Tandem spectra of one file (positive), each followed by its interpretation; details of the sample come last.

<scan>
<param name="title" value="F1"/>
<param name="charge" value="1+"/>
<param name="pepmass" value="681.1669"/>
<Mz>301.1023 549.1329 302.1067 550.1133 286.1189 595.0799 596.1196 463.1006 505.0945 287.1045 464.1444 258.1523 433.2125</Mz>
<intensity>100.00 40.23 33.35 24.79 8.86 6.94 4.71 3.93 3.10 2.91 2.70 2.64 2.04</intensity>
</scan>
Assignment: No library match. Ranked ion formulas (unconfirmed): C22H39N2O18P2+ (score 0.12, explains 98%). RT = 2914 s Energy setting: 35.

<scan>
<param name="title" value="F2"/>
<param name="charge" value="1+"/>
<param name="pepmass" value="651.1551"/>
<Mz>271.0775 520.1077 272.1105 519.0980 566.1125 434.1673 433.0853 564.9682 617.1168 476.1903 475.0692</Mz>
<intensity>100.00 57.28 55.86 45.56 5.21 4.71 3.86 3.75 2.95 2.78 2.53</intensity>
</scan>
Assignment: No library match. Ranked ion formulas (unconfirmed): C37H26F3N2O4S+ (score 0.23, explains 94%); C21H37N2O17P2+ (score 0.21, explains 94%). RT = 2927 s Energy setting: 35.

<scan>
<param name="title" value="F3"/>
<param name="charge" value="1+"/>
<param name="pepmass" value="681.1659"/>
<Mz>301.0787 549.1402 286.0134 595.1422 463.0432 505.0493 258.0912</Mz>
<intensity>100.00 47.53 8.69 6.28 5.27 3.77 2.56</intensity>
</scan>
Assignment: Ion formula probably C30H33O18+. A better scan would help confirm this. RT = 2936 s Energy setting: 35.

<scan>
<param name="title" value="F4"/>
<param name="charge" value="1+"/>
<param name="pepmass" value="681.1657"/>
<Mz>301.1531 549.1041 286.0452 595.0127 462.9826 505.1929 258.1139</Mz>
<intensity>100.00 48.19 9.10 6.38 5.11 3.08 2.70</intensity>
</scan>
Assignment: Ion formula probably C30H33O18+. A better scan would help confirm this. Some main peaks are unassigned, so the spectrum may be mixed. RT = 2937 s Energy setting: 35.

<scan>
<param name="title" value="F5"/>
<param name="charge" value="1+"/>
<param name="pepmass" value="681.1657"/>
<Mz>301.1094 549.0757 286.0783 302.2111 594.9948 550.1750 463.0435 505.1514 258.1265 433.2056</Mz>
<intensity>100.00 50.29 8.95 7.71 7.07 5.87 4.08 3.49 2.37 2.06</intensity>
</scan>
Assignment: Ion formula probably C30H33O18+. A better scan would help confirm this. RT = 2938 s Energy setting: 35.

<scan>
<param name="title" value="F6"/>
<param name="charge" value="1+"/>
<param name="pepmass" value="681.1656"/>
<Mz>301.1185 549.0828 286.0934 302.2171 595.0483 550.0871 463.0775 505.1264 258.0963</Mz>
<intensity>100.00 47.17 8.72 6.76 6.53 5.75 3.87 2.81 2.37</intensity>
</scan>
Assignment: Ion formula probably C30H33O18+. A better scan would help confirm this. Some main peaks are unassigned, so the spectrum may be mixed. RT = 2939 s Energy setting: 35.

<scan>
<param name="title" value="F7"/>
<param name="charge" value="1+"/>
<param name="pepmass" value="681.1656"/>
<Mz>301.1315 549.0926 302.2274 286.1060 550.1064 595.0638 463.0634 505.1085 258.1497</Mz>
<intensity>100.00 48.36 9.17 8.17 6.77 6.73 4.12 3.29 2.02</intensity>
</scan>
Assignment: Ion formula probably C30H33O18+. A better scan would help confirm this. Some main peaks are unassigned, so the spectrum may be mixed. RT = 2941 s Energy setting: 35.

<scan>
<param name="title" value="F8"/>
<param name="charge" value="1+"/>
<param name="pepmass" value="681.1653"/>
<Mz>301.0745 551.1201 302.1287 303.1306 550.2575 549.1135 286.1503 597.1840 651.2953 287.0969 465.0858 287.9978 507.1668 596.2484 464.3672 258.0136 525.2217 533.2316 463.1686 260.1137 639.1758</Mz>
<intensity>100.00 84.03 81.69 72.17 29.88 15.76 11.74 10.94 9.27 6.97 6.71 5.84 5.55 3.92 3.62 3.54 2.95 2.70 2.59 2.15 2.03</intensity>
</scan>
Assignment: Ion formula probably C30H33O18+. A better scan would help confirm this. RT = 2943 s Energy setting: 35.

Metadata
Listed for the study as a whole: Petroselinum crispum, blank sample
MS platform: LTQ-FT (Thermo Fisher Scientific)
Sample metadata: organism: Petroselinum crispum; cultivar: Paramount; tissue: shoot; treatment: greenhouse grown, 15N labeled
Data set: LC-MS analysis of parsley
